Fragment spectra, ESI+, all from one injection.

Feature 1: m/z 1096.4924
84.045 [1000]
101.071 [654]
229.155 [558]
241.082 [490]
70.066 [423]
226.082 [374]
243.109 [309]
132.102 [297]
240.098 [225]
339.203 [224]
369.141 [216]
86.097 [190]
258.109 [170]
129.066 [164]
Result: Small ions: 132.102 C6H14NO2+, 129.066 C5H9N2O2+, 101.071 C4H9N2O+, 86.097 C5H12N+, 84.045 C4H6NO+, 70.066 C4H8N+. Commonly read as 86.097 (leucine or isoleucine immonium), 84.045 (glutamate or glutamine fragment), 70.066 (proline immonium), though other structures fit. Elutes at 252 s.

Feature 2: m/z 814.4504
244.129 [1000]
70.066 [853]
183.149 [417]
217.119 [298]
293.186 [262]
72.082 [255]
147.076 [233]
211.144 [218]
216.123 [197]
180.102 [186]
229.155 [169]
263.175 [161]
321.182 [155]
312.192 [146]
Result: Small ions: 147.076 C5H11N2O3+, 72.082 C4H10N+, 70.066 C4H8N+. Commonly read as 70.066 (proline immonium), though other structures fit. Elutes at 252 s.

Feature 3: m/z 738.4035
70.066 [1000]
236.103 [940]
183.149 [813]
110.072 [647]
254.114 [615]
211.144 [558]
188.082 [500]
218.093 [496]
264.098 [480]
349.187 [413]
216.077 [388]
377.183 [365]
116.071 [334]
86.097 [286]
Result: Small ions: 116.071 C5H10NO2+, 110.072 C5H8N3+, 86.097 C5H12N+, 70.066 C4H8N+. Commonly read as 110.072 (histidine immonium), 86.097 (leucine or isoleucine immonium), 70.066 (proline immonium), though other structures fit. Elutes at 253 s.

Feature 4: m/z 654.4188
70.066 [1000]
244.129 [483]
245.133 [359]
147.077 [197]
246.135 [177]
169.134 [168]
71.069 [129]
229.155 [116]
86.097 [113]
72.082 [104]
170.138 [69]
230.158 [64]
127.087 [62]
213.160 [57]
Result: Small ions: 169.134 C9H17N2O+, 147.077 C5H11N2O3+, 127.087 C6H11N2O+, 86.097 C5H12N+, 72.082 C4H10N+, 70.066 C4H8N+. Commonly read as 70.066 (proline immonium), though other structures fit. Elutes at 253 s.

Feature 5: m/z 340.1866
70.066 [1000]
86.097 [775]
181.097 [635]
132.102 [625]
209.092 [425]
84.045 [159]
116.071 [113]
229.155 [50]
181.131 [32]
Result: Tentatively CCC(C)C(NC(=O)C1CCC(=O)N1)C(=O)N1CCCC1C(=O)O or a related isomer (C16H25N3O5, [M+H]+). Estimated probability 0.51. Elutes at 256 s.
Chance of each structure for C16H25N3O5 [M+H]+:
  CCC(C)C(NC(=O)C1CCC(=O)N1)C(=O)N1CCCC1C(=O)O, p=6%
  CC(C)CC(NC(=O)C1CCCN1C(=O)C1CCC(=O)N1)C(=O)O (in silico), p=3%
  CCC(C)C(NC(=O)C1CCCN1C(=O)C1CCC(=O)N1)C(=O)O (in silico), p=3%
  none of these, p=88%
Peak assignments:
  m/z 70.066 C4H8N+
  m/z 84.045 C4H6NO+
  m/z 86.097 C5H12N+
  m/z 116.071 C5H10NO2+
  m/z 132.102 C6H14NO2+
  m/z 181.097 C9H13N2O2+
  m/z 209.092 C10H13N2O3+
  m/z 229.155 C11H21N2O3+

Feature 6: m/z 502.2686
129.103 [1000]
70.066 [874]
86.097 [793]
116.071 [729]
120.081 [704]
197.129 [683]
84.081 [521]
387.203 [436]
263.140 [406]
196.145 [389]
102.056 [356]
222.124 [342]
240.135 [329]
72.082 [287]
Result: C25H36N5O6+; most likely C25H35N5O6 as [M+H]+. No structure assigned. A better scan would help confirm this. Estimated probability 0.72. Elutes at 257 s.
Chance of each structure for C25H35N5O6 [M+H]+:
  NCCCCC(NC(=O)C1CCC(=O)N1)C(=O)NC(Cc1ccccc1)C(=O)N1CCCC1C(=O)O (in silico), p=14%
  none of these, p=86%
Peak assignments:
  m/z 70.066 C4H8N+
  m/z 72.082 C4H10N+
  m/z 84.081 C5H10N+
  m/z 86.097 C5H12N+
  m/z 102.056 C4H8NO2+
  m/z 116.071 C5H10NO2+
  m/z 120.081 C8H10N+
  m/z 129.103 C6H13N2O+
  m/z 196.145 C10H18N3O+
  m/z 197.129 C10H17N2O2+
  m/z 222.124 C11H16N3O2+
  m/z 240.135 C11H18N3O3+
  m/z 263.140 C14H19N2O3+
  m/z 387.203 C20H27N4O4+

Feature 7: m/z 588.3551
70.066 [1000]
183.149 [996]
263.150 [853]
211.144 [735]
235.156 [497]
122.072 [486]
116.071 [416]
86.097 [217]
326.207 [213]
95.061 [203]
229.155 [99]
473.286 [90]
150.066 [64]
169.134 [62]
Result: Small ions: 169.134 C9H17N2O+, 122.072 C6H8N3+, 116.071 C5H10NO2+, 95.061 C5H7N2+, 86.097 C5H12N+, 70.066 C4H8N+. Commonly read as 86.097 (leucine or isoleucine immonium), 70.066 (proline immonium), though other structures fit. Ranked ion formulas (unconfirmed): C34H46N5O4+ (score 0.09, explains 95%). Elutes at 259 s.

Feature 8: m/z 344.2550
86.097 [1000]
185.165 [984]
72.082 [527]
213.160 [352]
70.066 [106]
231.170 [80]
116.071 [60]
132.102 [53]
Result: Tentatively Val-Leu-Ile, CCC(C)C(NC(=O)C(CC(C)C)NC(=O)C(N)C(C)C)C(=O)O or a related isomer (C17H33N3O4, [M+H]+). Class: Polypeptides. Estimated probability 0.52. Elutes at 259 s.
Chance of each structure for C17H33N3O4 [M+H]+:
  Val-Ile-Ile, CCC(C)C(NC(=O)C(NC(=O)C(N)C(C)C)C(C)CC)C(=O)O, p=6%
  Val-Ile-Leu, CCC(C)C(NC(=O)C(N)C(C)C)C(=O)NC(CC(C)C)C(=O)O, p=4%
  Val-Leu-Ile, CCC(C)C(NC(=O)C(CC(C)C)NC(=O)C(N)C(C)C)C(=O)O, p=3%
  none of these, p=87%
Peak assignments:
  m/z 70.066 C4H8N+
  m/z 72.082 C4H10N+
  m/z 86.097 C5H12N+
  m/z 116.071 C5H10NO2+
  m/z 132.102 C6H14NO2+
  m/z 185.165 C10H21N2O+
  m/z 213.160 C11H21N2O2+
  m/z 231.170 C11H23N2O3+

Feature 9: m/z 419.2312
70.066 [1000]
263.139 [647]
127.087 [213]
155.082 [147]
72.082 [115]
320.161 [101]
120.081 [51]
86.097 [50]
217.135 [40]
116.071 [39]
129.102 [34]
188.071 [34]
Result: Small ions: 155.082 C7H11N2O2+, 127.087 C6H11N2O+, 120.081 C8H10N+, 72.082 C4H10N+, 70.066 C4H8N+. Commonly read as 70.066 (proline immonium), though other structures fit. Elutes at 261 s.

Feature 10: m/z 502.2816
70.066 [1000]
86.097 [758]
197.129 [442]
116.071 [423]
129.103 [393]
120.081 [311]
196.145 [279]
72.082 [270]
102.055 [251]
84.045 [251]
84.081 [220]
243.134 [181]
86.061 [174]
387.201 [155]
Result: Small ions: 129.103 C6H13N2O+, 120.081 C8H10N+, 116.071 C5H10NO2+, 102.055 C4H8NO2+, 86.097 C5H12N+, 86.061 C4H8NO+, 84.081 C5H10N+, 84.045 C4H6NO+, 72.082 C4H10N+, 70.066 C4H8N+. Commonly read as 120.081 (phenylalanine immonium), 86.097 (leucine or isoleucine immonium), 84.081 (lysine or pipecolate immonium), though other structures fit. Ranked ion formulas (unconfirmed): C29H36N5O3+ (score 0.21, explains 89%). Elutes at 263 s.

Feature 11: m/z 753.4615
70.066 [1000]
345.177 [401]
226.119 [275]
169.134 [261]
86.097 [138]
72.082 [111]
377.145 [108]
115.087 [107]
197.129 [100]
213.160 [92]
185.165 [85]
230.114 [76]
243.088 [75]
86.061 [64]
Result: Small ions: 169.134 C9H17N2O+, 115.087 C5H11N2O+, 86.097 C5H12N+, 86.061 C4H8NO+, 70.066 C4H8N+. Commonly read as 70.066 (proline immonium), though other structures fit. Elutes at 263 s.

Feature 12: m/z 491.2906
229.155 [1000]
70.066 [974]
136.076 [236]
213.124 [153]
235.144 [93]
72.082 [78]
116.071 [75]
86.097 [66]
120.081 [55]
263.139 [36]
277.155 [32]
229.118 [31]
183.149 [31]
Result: Small ions: 136.076 C8H10NO+, 120.081 C8H10N+, 116.071 C5H10NO2+, 86.097 C5H12N+, 72.082 C4H10N+. Commonly read as 136.076 (tyrosine immonium), though other structures fit. Elutes at 264 s.

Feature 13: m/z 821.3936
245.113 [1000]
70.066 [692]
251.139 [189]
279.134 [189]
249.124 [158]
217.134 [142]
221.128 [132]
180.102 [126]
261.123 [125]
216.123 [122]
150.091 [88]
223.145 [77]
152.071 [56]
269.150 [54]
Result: Best ion formula, uncertain: C38H57N6O14+. Estimated probability 0.72. Elutes at 265 s.
Peak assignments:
  m/z 70.066 C4H8N+
  m/z 150.091 C9H12NO+
  m/z 152.071 C8H10NO2+
  m/z 180.102 C10H14NO2+
  m/z 216.123 C10H18NO4+
  m/z 217.134 C13H17N2O+
  m/z 221.128 C12H17N2O2+
  m/z 223.145 C12H19N2O2+
  m/z 245.113 C10H17N2O5+
  m/z 249.124 C13H17N2O3+
  m/z 251.139 C13H19N2O3+
  m/z 261.123 C14H17N2O3+
  m/z 269.150 C13H21N2O4+
  m/z 279.134 C14H19N2O4+

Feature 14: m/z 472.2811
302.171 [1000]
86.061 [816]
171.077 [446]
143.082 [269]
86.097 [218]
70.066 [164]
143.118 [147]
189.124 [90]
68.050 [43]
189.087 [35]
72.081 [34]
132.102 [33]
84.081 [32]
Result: Small ions: 171.077 C7H11N2O3+, 143.118 C7H15N2O+, 143.082 C6H11N2O2+, 86.097 C5H12N+, 86.061 C4H8NO+. Commonly read as 86.097 (leucine or isoleucine immonium), though other structures fit. Ranked ion formulas (unconfirmed): C26H38N3O5+ (score 0.32, explains 89%). Elutes at 265 s.

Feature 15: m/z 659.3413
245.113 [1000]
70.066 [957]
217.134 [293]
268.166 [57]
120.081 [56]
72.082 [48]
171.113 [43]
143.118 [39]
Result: [M+H]+ of C32H46N6O9; probably CC(NC(=O)C(N)C(C)C)C(=O)N1CCCC1C(=O)NC(Cc1ccccc1)C(=O)N1CCCC1C(=O)NC(CCC(=O)O)C(=O)O or a near isomer. Class: Carboxylic acids and derivatives. Estimated probability 0.74. Elutes at 266 s.
Chance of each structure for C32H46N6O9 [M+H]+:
  CC(NC(=O)C(N)C(C)C)C(=O)N1CCCC1C(=O)NC(Cc1ccccc1)C(=O)N1CCCC1C(=O)NC(CCC(=O)O)C(=O)O, p=74%
  none of these, p=26%
Peak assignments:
  m/z 70.066 C4H8N+
  m/z 72.082 C4H10N+
  m/z 120.081 C8H10N+
  m/z 171.113 C8H15N2O2+
  m/z 217.134 C13H17N2O+
  m/z 268.166 C13H22N3O3+

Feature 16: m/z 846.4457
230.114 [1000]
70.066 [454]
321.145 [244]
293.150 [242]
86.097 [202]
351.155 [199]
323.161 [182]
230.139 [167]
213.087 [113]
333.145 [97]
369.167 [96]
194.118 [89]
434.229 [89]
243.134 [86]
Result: Small ions: 86.097 C5H12N+, 70.066 C4H8N+. Commonly read as 86.097 (leucine or isoleucine immonium), 70.066 (proline immonium), though other structures fit. Elutes at 267 s.

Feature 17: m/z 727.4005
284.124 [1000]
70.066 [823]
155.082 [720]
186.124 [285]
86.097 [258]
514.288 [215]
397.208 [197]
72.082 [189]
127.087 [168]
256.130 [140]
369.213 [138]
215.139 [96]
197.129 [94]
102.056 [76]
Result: Best ion formula, uncertain: C32H55N8O11+. Estimated probability 0.64. Elutes at 268 s.
Peak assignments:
  m/z 70.066 C4H8N+
  m/z 72.082 C4H10N+
  m/z 86.097 C5H12N+
  m/z 102.056 C4H8NO2+
  m/z 127.087 C6H11N2O+
  m/z 155.082 C7H11N2O2+
  m/z 186.124 C8H16N3O2+
  m/z 197.129 C10H17N2O2+
  m/z 215.139 C10H19N2O3+
  m/z 256.130 C11H18N3O4+
  m/z 284.124 C12H18N3O5+
  m/z 514.288 C23H40N5O8+

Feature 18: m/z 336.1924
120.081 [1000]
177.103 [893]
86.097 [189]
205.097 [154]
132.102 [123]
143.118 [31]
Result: C17H26N3O4+; most likely C17H25N3O4 as [M+H]+. No structure assigned. Estimated probability 1.00. Elutes at 269 s.
Chance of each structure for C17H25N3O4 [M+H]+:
  Gly-Phe-Leu, CC(C)CC(NC(=O)C(Cc1ccccc1)NC(=O)CN)C(=O)O, p=20%
  Gly-Phe-Ile, CCC(C)C(NC(=O)C(Cc1ccccc1)NC(=O)CN)C(=O)O, p=6%
  Phe-Gly-Leu, CC(C)CC(NC(=O)CNC(=O)C(N)Cc1ccccc1)C(=O)O, p=3%
  none of these, p=71%
Peak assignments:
  m/z 86.097 C5H12N+
  m/z 120.081 C8H10N+
  m/z 132.102 C6H14NO2+
  m/z 177.103 C10H13N2O+
  m/z 205.097 C11H13N2O2+

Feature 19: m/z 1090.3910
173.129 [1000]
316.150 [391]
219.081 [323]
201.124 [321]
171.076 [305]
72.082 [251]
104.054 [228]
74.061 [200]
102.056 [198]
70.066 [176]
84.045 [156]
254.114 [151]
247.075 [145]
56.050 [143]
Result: Small ions: 173.129 C8H17N2O2+, 171.076 C7H11N2O3+, 102.056 C4H8NO2+, 84.045 C4H6NO+, 74.061 C3H8NO+, 72.082 C4H10N+. Commonly read as 84.045 (glutamate or glutamine fragment), though other structures fit. Elutes at 270 s.

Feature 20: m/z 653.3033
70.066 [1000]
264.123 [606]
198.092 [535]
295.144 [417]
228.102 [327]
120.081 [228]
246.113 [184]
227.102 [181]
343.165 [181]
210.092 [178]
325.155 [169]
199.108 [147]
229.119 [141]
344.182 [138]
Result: C30H45N4O12+; most likely C30H44N4O12 as [M+H]+. No structure assigned. Estimated probability 0.88. Elutes at 274 s.
Chance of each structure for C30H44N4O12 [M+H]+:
  CC(C)C(NC(=O)C(CCC(=O)O)NC(=O)C1CCCN1C(=O)C(Cc1ccccc1)NCC(=O)C(O)C(O)C(O)CO)C(=O)O (in silico), p=12%
  none of these, p=88%
Peak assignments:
  m/z 70.066 C4H8N+
  m/z 120.081 C8H10N+
  m/z 198.092 C13H12NO+
  m/z 199.108 C9H15N2O3+
  m/z 210.092 C14H12NO+
  m/z 228.102 C14H14NO2+
  m/z 229.119 C10H17N2O4+
  m/z 246.113 C14H16NO3+
  m/z 264.123 C14H18NO4+
  m/z 295.144 C18H19N2O2+
  m/z 325.155 C19H21N2O3+
  m/z 343.165 C19H23N2O4+
  m/z 344.182 C15H26N3O6+

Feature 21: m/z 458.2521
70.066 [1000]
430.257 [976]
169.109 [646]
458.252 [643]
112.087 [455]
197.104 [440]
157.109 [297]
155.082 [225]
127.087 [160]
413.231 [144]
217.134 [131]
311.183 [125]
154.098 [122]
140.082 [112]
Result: Best ion formula, uncertain: C22H32N7O4+. Estimated probability 0.80. Elutes at 276 s.
Chance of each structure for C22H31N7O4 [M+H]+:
  N=C(N)NCCCC1NC(=O)CNC(=O)C2CCCN2C(=O)C(Cc2ccccc2)NC1=O (in silico), p=8%
  N=C(N)NCCCC1NC(=O)C(Cc2ccccc2)NC(=O)C2CCCN2C(=O)CNC1=O (in silico), p=4%
  none of these, p=88%
Peak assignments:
  m/z 70.066 C4H8N+
  m/z 112.087 C5H10N3+
  m/z 127.087 C6H11N2O+
  m/z 140.082 C6H10N3O+
  m/z 154.098 C7H12N3O+
  m/z 155.082 C7H11N2O2+
  m/z 157.109 C6H13N4O+
  m/z 169.109 C7H13N4O+
  m/z 197.104 C8H13N4O2+
  m/z 217.134 C13H17N2O+
  m/z 311.183 C13H23N6O3+
  m/z 413.231 C21H29N6O3+ (loss of CH3NO)
  m/z 430.257 C21H32N7O3+ (loss of CO)
  m/z 458.252 precursor

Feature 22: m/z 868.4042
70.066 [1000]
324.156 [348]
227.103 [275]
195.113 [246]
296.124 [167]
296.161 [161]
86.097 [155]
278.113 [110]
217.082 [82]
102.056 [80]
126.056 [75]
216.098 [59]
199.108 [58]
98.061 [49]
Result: C37H58N9O15+; most likely C37H57N9O15 as [M+H]+. No structure assigned. Estimated probability 0.87. Elutes at 276 s.
Peak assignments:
  m/z 70.066 C4H8N+
  m/z 86.097 C5H12N+
  m/z 98.061 C5H8NO+
  m/z 102.056 C4H8NO2+
  m/z 126.056 C6H8NO2+
  m/z 195.113 C10H15N2O2+
  m/z 199.108 C9H15N2O3+
  m/z 216.098 C8H14N3O4+
  m/z 217.082 C8H13N2O5+
  m/z 227.103 C10H15N2O4+
  m/z 278.113 C11H14N6O3+•
  m/z 296.124 C13H18N3O5+
  m/z 296.161 C14H22N3O4+
  m/z 324.156 C15H22N3O5+

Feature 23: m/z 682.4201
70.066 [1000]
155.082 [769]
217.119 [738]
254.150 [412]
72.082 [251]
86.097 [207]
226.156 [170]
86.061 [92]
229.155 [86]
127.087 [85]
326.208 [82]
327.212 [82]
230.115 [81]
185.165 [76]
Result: Small ions: 155.082 C7H11N2O2+, 127.087 C6H11N2O+, 86.097 C5H12N+, 86.061 C4H8NO+. Commonly read as 86.097 (leucine or isoleucine immonium), though other structures fit. Elutes at 278 s.

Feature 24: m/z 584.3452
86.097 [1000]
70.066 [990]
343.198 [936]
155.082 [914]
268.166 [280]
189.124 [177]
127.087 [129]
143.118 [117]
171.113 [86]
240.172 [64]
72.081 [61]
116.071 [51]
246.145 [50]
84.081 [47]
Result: Small ions: 171.113 C8H15N2O2+, 155.082 C7H11N2O2+, 143.118 C7H15N2O+, 127.087 C6H11N2O+, 116.071 C5H10NO2+, 86.097 C5H12N+, 72.081 C4H10N+. Commonly read as 86.097 (leucine or isoleucine immonium), though other structures fit. Elutes at 279 s.

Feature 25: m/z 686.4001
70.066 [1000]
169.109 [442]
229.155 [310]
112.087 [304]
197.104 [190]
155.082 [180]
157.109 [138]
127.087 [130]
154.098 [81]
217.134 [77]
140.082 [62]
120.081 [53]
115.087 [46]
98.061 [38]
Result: Tentatively CCC(C)C(NC(=O)C1CCCN1C(=O)C(Cc1ccccc1)NC(=O)C1CCCN1C(=O)CNC(=O)C(N)CCCNC(=N)N)C(=O)O or a related isomer (C33H51N9O7, [M+H]+). Estimated probability 0.60. Elutes at 279 s.
Chance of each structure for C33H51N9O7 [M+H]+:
  CCC(C)C(NC(=O)C1CCCN1C(=O)C(Cc1ccccc1)NC(=O)C1CCCN1C(=O)CNC(=O)C(N)CCCNC(=N)N)C(=O)O, p=60%
  none of these, p=40%
Peak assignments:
  m/z 70.066 C4H8N+
  m/z 112.087 C5H10N3+
  m/z 115.087 C5H11N2O+
  m/z 120.081 C8H10N+
  m/z 127.087 C6H11N2O+
  m/z 140.082 C6H10N3O+
  m/z 154.098 C7H12N3O+
  m/z 155.082 C7H11N2O2+
  m/z 157.109 C6H13N4O+
  m/z 169.109 C7H13N4O+
  m/z 197.104 C8H13N4O2+
  m/z 217.134 C13H17N2O+
  m/z 229.155 C11H21N2O3+

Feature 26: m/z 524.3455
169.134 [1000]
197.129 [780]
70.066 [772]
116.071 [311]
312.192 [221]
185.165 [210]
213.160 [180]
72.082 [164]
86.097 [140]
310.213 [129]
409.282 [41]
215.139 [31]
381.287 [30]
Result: Tentatively CC(C)CC(NC(=O)C(N)C(C)C)C(=O)N1CCCC1C(=O)NC(C(=O)N1CCCC1C(=O)O)C(C)C or a related isomer (C26H45N5O6, [M+H]+). Estimated probability 0.61. Elutes at 281 s.
Chance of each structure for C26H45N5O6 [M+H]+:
  CC(C)CC(NC(=O)C(N)C(C)C)C(=O)N1CCCC1C(=O)NC(C(=O)N1CCCC1C(=O)O)C(C)C, p=61%
  CCC(C)C(NC(=O)C(N)C(C)C)C(=O)N1CCCC1C(=O)NC(C(=O)N1CCCC1C(=O)O)C(C)C (in silico), p=3%
  none of these, p=36%
Peak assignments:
  m/z 70.066 C4H8N+
  m/z 72.082 C4H10N+
  m/z 86.097 C5H12N+
  m/z 116.071 C5H10NO2+
  m/z 169.134 C9H17N2O+
  m/z 185.165 C10H21N2O+
  m/z 197.129 C10H17N2O2+
  m/z 213.160 C11H21N2O2+
  m/z 310.213 C16H28N3O3+
  m/z 312.192 C15H26N3O4+
  m/z 409.282 C21H37N4O4+

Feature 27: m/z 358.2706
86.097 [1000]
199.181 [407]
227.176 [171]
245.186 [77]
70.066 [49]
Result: C18H36N3O4+; most likely C18H35N3O4 as [M+H]+. No structure assigned. Estimated probability 0.99. Elutes at 281 s.
Chance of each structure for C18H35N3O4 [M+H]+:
  Leu-leu-leu, CC(C)CC(N)C(=O)NC(CC(C)C)C(=O)NC(CC(C)C)C(=O)O, p=15%
  Ile-Ile-Ile, CCC(C)C(N)C(=O)NC(C(=O)NC(C(=O)O)C(C)CC)C(C)CC, p=4%
  none of these, p=81%
Peak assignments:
  m/z 70.066 C4H8N+
  m/z 86.097 C5H12N+
  m/z 199.181 C11H23N2O+
  m/z 227.176 C12H23N2O2+
  m/z 245.186 C12H25N2O3+

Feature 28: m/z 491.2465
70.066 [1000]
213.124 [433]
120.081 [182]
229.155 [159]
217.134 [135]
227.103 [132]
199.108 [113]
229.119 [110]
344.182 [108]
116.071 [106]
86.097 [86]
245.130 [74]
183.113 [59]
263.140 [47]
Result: Small ions: 120.081 C8H10N+, 116.071 C5H10NO2+, 86.097 C5H12N+, 70.066 C4H8N+. Commonly read as 120.081 (phenylalanine immonium), 70.066 (proline immonium), though other structures fit. Elutes at 282 s.

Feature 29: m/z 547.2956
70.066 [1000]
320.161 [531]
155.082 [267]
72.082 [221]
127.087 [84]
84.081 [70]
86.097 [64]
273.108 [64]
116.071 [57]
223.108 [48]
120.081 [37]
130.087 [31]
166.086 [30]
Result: Small ions: 155.082 C7H11N2O2+, 127.087 C6H11N2O+, 116.071 C5H10NO2+, 86.097 C5H12N+, 84.081 C5H10N+, 72.082 C4H10N+, 70.066 C4H8N+. Commonly read as 70.066 (proline immonium), though other structures fit. Elutes at 283 s.

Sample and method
Organism: Bacteroides thetaiotaomicron
MS platform: Q Exactive
Study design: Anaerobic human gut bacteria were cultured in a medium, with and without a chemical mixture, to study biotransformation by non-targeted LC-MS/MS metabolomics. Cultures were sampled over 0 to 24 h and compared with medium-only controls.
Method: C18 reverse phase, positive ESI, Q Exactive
Time: 24 h
Treatment: chemical mixture added
Extract: methanol-water 1:1
Strain: VPI-5482
Study: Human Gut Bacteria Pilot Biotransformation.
